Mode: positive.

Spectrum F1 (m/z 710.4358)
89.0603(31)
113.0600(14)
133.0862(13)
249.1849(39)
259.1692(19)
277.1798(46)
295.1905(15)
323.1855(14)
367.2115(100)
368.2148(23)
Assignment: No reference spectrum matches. No formula scored well. Fragments with one fitting formula: 113.0600 C6H9O2+, 89.0603 C4H9O2+. tR 662 s.

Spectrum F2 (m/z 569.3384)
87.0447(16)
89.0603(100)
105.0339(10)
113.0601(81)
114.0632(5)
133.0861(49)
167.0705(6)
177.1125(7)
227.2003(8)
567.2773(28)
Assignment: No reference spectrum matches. No formula scored well. Fragments with one fitting formula: 113.0601 C6H9O2+, 89.0603 C4H9O2+, 87.0447 C4H7O2+. tR 661 s.

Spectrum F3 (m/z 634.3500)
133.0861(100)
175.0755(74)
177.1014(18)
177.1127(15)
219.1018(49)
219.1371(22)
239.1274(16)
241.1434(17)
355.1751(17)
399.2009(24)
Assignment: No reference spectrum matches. No formula scored well. tR 662 s.

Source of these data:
Species: Theonella swinhoei
Acquired on: Q Exactive
Preparation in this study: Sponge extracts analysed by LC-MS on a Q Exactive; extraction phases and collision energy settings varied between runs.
Title: Theonella swinhoei (white chemotype)
Accession: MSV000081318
